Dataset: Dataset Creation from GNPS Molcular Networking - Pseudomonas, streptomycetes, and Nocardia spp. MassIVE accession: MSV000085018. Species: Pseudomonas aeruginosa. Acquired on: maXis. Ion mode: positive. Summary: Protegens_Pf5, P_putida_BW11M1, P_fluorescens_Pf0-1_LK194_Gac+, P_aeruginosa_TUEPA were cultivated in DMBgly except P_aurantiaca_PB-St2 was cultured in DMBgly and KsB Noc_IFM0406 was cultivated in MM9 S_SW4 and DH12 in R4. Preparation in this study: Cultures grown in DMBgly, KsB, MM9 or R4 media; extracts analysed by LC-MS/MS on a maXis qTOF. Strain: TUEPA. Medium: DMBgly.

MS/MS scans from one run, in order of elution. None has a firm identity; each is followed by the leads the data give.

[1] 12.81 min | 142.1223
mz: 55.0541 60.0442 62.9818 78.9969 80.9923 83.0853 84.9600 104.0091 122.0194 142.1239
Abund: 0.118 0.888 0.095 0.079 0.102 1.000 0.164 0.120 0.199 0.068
C8H16NO+; most likely C8H15NO as [M+H]+. No structure assigned.
Structure candidates for C8H15NO [M+H]+, most likely first: N-Cyclohexylacetamide, CC(=O)NC1CCCCC1: 0.26; not listed: 0.74
Peaks: m/z 55.0541 C4H7+ (C4H9NO lost); m/z 60.0442 C2H6NO+ (C6H10 lost); m/z 83.0853 C6H11+ (C2H5NO lost); m/z 142.1239 C8H16NO+ (precursor)

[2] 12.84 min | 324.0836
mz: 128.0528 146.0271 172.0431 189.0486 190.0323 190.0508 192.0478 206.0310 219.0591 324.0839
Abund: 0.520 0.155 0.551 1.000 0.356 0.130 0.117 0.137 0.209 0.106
C14H18N3O2S2+; most likely C14H17N3O2S2 as [M+H]+. No structure assigned.
Peaks: m/z 128.0528 C6H10NS+; m/z 146.0271 C5H8NO2S+; m/z 172.0431 C7H10NO2S+; m/z 189.0486 C10H9N2S+; m/z 192.0478 C10H10NOS+; m/z 206.0310 C7H12NO2S2+; m/z 219.0591 C11H11N2OS+; m/z 324.0839 C14H18N3O2S2+ (precursor)

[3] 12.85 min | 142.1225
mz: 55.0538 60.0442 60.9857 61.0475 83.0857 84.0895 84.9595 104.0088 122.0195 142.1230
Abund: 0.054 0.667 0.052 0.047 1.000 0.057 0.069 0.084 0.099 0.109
C8H16NO+; most likely C8H15NO as [M+H]+. No structure assigned.
Structure candidates for C8H15NO [M+H]+, most likely first: N-Cyclohexylacetamide, CC(=O)NC1CCCCC1: 0.26; not listed: 0.74
Peaks: m/z 55.0538 C4H7+ (C4H9NO lost); m/z 60.0442 C2H6NO+ (C6H10 lost); m/z 83.0857 C6H11+ (C2H5NO lost); m/z 142.1230 C8H16NO+ (precursor)

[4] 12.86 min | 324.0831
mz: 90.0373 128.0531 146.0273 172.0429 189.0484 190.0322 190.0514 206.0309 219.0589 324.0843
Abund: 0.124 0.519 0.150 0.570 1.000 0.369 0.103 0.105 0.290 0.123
C14H18N3O2S2+; most likely C14H17N3O2S2 as [M+H]+. No structure assigned.
Peaks: m/z 90.0373 C3H8NS+; m/z 128.0531 C6H10NS+; m/z 146.0273 C5H8NO2S+; m/z 172.0429 C7H10NO2S+; m/z 189.0484 C10H9N2S+; m/z 206.0309 C7H12NO2S2+; m/z 219.0589 C11H11N2OS+; m/z 324.0843 C14H18N3O2S2+ (precursor)

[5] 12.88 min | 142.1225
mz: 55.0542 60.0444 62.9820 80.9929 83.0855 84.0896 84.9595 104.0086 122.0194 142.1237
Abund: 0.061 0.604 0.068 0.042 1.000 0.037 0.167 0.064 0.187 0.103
C8H16NO+; most likely C8H15NO as [M+H]+. No structure assigned.
Structure candidates for C8H15NO [M+H]+, most likely first: N-Cyclohexylacetamide, CC(=O)NC1CCCCC1: 0.26; not listed: 0.74
Peaks: m/z 55.0542 C4H7+ (C4H9NO lost); m/z 60.0444 C2H6NO+ (C6H10 lost); m/z 83.0855 C6H11+ (C2H5NO lost); m/z 142.1237 C8H16NO+ (precursor)

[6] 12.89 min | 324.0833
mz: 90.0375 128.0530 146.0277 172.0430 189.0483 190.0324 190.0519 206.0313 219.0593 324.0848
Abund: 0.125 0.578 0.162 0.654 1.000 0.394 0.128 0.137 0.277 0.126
C14H18N3O2S2+; most likely C14H17N3O2S2 as [M+H]+. No structure assigned.
Peaks: m/z 90.0375 C3H8NS+; m/z 128.0530 C6H10NS+; m/z 146.0277 C5H8NO2S+; m/z 172.0430 C7H10NO2S+; m/z 189.0483 C10H9N2S+; m/z 206.0313 C7H12NO2S2+; m/z 219.0593 C11H11N2OS+; m/z 324.0848 C14H18N3O2S2+ (precursor)

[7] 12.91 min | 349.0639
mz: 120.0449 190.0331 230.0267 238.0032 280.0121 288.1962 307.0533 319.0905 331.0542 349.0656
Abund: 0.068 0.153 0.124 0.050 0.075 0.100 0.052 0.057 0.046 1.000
Precursor loses H2O to 331.0542, C2H2O to 307.0533.

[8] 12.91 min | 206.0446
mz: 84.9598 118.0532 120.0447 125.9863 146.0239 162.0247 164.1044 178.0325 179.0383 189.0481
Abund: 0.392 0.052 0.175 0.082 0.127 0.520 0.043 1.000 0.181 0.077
Best ion formula, uncertain: C10H8NO4+. This scan alone may not settle the call. Some main peaks are unassigned, so the spectrum may be mixed.

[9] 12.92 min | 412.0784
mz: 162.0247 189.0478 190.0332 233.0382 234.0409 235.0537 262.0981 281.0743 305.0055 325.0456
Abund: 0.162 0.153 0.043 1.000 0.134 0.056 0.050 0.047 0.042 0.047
Ranked ion formulas (unconfirmed): C20H18N3O3S2+ (89% of fragment height).

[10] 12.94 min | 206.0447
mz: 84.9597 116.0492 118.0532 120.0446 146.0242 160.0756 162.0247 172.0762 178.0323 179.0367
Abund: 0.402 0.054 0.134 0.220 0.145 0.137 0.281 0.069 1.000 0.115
Best ion formula, uncertain: C10H8NO4+. This scan alone may not settle the call. Some main peaks are unassigned, so the spectrum may be mixed.

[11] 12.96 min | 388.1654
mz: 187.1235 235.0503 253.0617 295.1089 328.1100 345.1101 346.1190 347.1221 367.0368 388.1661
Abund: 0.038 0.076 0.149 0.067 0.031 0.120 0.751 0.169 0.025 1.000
C23H22N3O3+; most likely C23H21N3O3 as [M+H]+. No structure assigned.
Peaks: m/z 187.1235 C12H15N2+; m/z 253.0617 C14H9N2O3+; m/z 295.1089 C17H15N2O3+ (C6H7N lost); m/z 345.1101 C20H15N3O3+•; m/z 346.1190 C20H16N3O3+ (C3H6 lost); m/z 388.1661 C23H22N3O3+ (precursor)

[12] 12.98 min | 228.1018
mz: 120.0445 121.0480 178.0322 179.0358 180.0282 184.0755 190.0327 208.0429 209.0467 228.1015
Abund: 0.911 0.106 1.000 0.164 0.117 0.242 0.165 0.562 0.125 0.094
Best ion formula, uncertain: C14H14NO2+. Some main peaks are unassigned, so the spectrum may be mixed.

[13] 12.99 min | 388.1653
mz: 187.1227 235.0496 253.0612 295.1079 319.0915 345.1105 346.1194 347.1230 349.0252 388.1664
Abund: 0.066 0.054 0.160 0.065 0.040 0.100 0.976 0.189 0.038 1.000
C23H22N3O3+; most likely C23H21N3O3 as [M+H]+. No structure assigned.
Peaks: m/z 187.1227 C12H15N2+; m/z 253.0612 C14H9N2O3+; m/z 295.1079 C17H15N2O3+ (C6H7N lost); m/z 345.1105 C20H15N3O3+•; m/z 346.1194 C20H16N3O3+ (C3H6 lost); m/z 388.1664 C23H22N3O3+ (precursor)

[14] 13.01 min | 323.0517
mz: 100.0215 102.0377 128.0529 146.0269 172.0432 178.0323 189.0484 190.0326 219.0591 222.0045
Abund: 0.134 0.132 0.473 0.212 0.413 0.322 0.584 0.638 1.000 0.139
C14H15N2O3S2+; most likely C14H14N2O3S2 as [M+H]+. No structure assigned.
Structure candidates for C14H14N2O3S2 [M+H]+, most likely first: CN1C(C(=O)O)CSC1c1csc(-c2ccccc2O)n1: 0.20; not listed: 0.80
Peaks: m/z 100.0215 C4H6NS+; m/z 102.0377 C4H8NS+; m/z 128.0529 C6H10NS+; m/z 146.0269 C5H8NO2S+; m/z 172.0432 C7H10NO2S+; m/z 178.0323 C9H8NOS+; m/z 189.0484 C10H9N2S+; m/z 219.0591 C11H11N2OS+; m/z 222.0045 C10H8NOS2+

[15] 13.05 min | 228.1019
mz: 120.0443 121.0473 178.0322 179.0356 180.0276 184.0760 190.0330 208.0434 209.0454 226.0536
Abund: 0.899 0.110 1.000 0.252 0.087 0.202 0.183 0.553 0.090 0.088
Best ion formula, uncertain: C14H14NO2+. Some main peaks are unassigned, so the spectrum may be mixed.

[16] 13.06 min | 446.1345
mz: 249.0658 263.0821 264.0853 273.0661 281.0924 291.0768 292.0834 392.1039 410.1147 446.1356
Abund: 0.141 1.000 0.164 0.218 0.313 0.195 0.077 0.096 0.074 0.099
C24H20N3O6+; most likely C24H19N3O6 as [M+H]+. No structure assigned.
Peaks: m/z 249.0658 C15H9N2O2+; m/z 263.0821 C16H11N2O2+; m/z 273.0661 C17H9N2O2+; m/z 281.0924 C16H13N2O3+; m/z 291.0768 C17H11N2O3+; m/z 392.1039 C24H14N3O3+ (3 H2O lost); m/z 410.1147 C24H16N3O4+ (2 H2O lost); m/z 446.1356 C24H20N3O6+ (precursor)

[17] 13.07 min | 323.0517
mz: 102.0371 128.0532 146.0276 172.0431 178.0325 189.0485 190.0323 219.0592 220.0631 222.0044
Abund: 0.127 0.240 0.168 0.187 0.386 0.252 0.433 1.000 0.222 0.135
[M+H]+ of C14H14N2O3S2; a weak lead is CN1C(C(=O)O)CSC1c1csc(-c2ccccc2O)n1 or something close to it. Class: Carboxylic acids and derivatives.
Structure candidates for C14H14N2O3S2 [M+H]+, most likely first: CN1C(C(=O)O)CSC1c1csc(-c2ccccc2O)n1: 0.29; not listed: 0.71
Peaks: m/z 102.0371 C4H8NS+; m/z 128.0532 C6H10NS+; m/z 146.0276 C5H8NO2S+; m/z 172.0431 C7H10NO2S+; m/z 178.0325 C9H8NOS+; m/z 189.0485 C10H9N2S+; m/z 219.0592 C11H11N2OS+; m/z 222.0044 C10H8NOS2+

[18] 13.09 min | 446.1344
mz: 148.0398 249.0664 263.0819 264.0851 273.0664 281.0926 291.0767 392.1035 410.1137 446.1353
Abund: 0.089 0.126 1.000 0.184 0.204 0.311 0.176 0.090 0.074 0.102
C24H20N3O6+; most likely C24H19N3O6 as [M+H]+. No structure assigned.
Peaks: m/z 148.0398 C8H6NO2+; m/z 249.0664 C15H9N2O2+; m/z 263.0819 C16H11N2O2+; m/z 273.0664 C17H9N2O2+; m/z 281.0926 C16H13N2O3+; m/z 291.0767 C17H11N2O3+; m/z 392.1035 C24H14N3O3+ (3 H2O lost); m/z 410.1137 C24H16N3O4+ (2 H2O lost); m/z 446.1353 C24H20N3O6+ (precursor)

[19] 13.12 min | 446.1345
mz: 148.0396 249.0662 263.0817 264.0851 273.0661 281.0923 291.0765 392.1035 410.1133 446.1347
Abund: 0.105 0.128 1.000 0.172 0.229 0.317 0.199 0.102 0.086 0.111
C24H20N3O6+; most likely C24H19N3O6 as [M+H]+. No structure assigned.
Peaks: m/z 148.0396 C8H6NO2+; m/z 249.0662 C15H9N2O2+; m/z 263.0817 C16H11N2O2+; m/z 273.0661 C17H9N2O2+; m/z 281.0923 C16H13N2O3+; m/z 291.0765 C17H11N2O3+; m/z 392.1035 C24H14N3O3+ (3 H2O lost); m/z 410.1133 C24H16N3O4+ (2 H2O lost); m/z 446.1347 C24H20N3O6+ (precursor)

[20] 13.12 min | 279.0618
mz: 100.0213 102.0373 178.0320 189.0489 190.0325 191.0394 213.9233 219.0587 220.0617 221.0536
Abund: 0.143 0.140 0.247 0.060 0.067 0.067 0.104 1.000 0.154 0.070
C13H15N2OS2+; most likely C13H14N2OS2 as [M+H]+. No structure assigned.
Peaks: m/z 100.0213 C4H6NS+; m/z 102.0373 C4H8NS+; m/z 178.0320 C9H8NOS+; m/z 189.0489 C10H9N2S+ (C3H6OS lost); m/z 219.0587 C11H11N2OS+ (C2H4S lost)

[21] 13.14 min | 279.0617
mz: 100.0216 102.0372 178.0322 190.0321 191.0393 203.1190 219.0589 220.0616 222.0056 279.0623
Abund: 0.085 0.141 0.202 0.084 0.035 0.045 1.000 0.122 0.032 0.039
C13H15N2OS2+; most likely C13H14N2OS2 as [M+H]+. No structure assigned.
Peaks: m/z 100.0216 C4H6NS+; m/z 102.0372 C4H8NS+; m/z 178.0322 C9H8NOS+; m/z 203.1190 C12H15N2O+ (CS2 lost); m/z 219.0589 C11H11N2OS+ (C2H4S lost); m/z 279.0623 C13H15N2OS2+ (precursor)

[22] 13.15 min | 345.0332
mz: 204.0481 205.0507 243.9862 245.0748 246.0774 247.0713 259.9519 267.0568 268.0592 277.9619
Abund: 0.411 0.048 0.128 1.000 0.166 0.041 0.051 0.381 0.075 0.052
[M+Na]+ of C14H14N2O3S2; best candidate, uncertain: CN1C(C(=O)O)CSC1c1csc(-c2ccccc2O)n1. Class: Carboxylic acids and derivatives. Another ion of the same compound would help confirm this.
Peaks: m/z 204.0481 C11H10NOS+; m/z 243.9862 C10H7NNaOS2+; m/z 245.0748 C13H13N2OS+ (CHNaO2S lost); m/z 267.0568 C13H12N2NaOS+ (CH2O2S lost)

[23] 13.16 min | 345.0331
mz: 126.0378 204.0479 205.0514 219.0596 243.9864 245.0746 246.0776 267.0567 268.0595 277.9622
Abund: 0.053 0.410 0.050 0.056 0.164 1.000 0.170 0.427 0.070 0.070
[M+Na]+ of C14H14N2O3S2; best candidate, uncertain: CN1C(C(=O)O)CSC1c1csc(-c2ccccc2O)n1. Class: Carboxylic acids and derivatives. Another ion of the same compound would help confirm this.
Peaks: m/z 126.0378 C6H8NS+; m/z 204.0479 C11H10NOS+; m/z 219.0596 C11H11N2OS+; m/z 243.9864 C10H7NNaOS2+; m/z 245.0746 C13H13N2OS+ (CHNaO2S lost); m/z 267.0567 C13H12N2NaOS+ (CH2O2S lost)

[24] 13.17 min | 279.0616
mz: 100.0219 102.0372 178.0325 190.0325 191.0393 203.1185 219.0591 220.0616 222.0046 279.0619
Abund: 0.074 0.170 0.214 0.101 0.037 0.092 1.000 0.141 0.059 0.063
C13H15N2OS2+; most likely C13H14N2OS2 as [M+H]+. No structure assigned.
Peaks: m/z 100.0219 C4H6NS+; m/z 102.0372 C4H8NS+; m/z 178.0325 C9H8NOS+; m/z 203.1185 C12H15N2O+ (CS2 lost); m/z 219.0591 C11H11N2OS+ (C2H4S lost); m/z 222.0046 C10H8NOS2+ (C3H7N lost); m/z 279.0619 C13H15N2OS2+ (precursor)

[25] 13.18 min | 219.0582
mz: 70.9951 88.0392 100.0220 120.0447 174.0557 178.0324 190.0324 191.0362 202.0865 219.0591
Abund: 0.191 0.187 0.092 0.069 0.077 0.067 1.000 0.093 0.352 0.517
Best ion formula, uncertain: C11H11N2OS+.
Peaks: m/z 70.9951 C3H3S+; m/z 100.0220 C4H6NS+; m/z 120.0447 C7H6NO+ (C4H5NS lost); m/z 178.0324 C9H8NOS+ (C2H3N lost); m/z 219.0591 C11H11N2OS+ (precursor)

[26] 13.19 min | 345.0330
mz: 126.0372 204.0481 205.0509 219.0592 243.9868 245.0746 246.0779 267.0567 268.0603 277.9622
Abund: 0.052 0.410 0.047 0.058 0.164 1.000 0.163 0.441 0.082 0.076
[M+Na]+ of C14H14N2O3S2; best candidate, uncertain: CN1C(C(=O)O)CSC1c1csc(-c2ccccc2O)n1. Another ion of the same compound would help confirm this.
Peaks: m/z 126.0372 C6H8NS+; m/z 204.0481 C11H10NOS+; m/z 219.0592 C11H11N2OS+; m/z 243.9868 C10H7NNaOS2+; m/z 245.0746 C13H13N2OS+ (CHNaO2S lost); m/z 267.0567 C13H12N2NaOS+ (CH2O2S lost)

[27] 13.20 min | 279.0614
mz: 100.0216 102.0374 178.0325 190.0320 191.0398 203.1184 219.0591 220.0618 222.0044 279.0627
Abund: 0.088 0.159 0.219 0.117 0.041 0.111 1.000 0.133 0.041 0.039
C13H15N2OS2+; most likely C13H14N2OS2 as [M+H]+. No structure assigned.
Peaks: m/z 100.0216 C4H6NS+; m/z 102.0374 C4H8NS+; m/z 178.0325 C9H8NOS+; m/z 203.1184 C12H15N2O+ (CS2 lost); m/z 219.0591 C11H11N2OS+ (C2H4S lost); m/z 222.0044 C10H8NOS2+ (C3H7N lost); m/z 279.0627 C13H15N2OS2+ (precursor)

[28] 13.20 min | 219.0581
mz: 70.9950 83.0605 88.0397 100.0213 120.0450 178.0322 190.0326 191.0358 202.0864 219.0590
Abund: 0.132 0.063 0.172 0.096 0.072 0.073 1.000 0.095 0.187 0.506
Best ion formula, uncertain: C11H11N2OS+.
Peaks: m/z 70.9950 C3H3S+; m/z 83.0605 C4H7N2+; m/z 100.0213 C4H6NS+; m/z 120.0450 C7H6NO+ (C4H5NS lost); m/z 178.0322 C9H8NOS+ (C2H3N lost); m/z 219.0590 C11H11N2OS+ (precursor)

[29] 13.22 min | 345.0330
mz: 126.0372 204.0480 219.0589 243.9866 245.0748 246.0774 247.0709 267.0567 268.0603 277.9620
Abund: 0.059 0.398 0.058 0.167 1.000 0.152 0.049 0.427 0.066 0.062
Ranked ion formulas (unconfirmed): C14H14N2NaO3S2+ (76% of fragment height).

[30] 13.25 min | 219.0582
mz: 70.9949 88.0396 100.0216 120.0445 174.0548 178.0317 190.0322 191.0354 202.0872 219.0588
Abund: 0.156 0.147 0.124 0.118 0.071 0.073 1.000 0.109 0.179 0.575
Best ion formula, uncertain: C11H11N2OS+.
Peaks: m/z 70.9949 C3H3S+; m/z 100.0216 C4H6NS+; m/z 120.0445 C7H6NO+ (C4H5NS lost); m/z 178.0317 C9H8NOS+ (C2H3N lost); m/z 219.0588 C11H11N2OS+ (precursor)
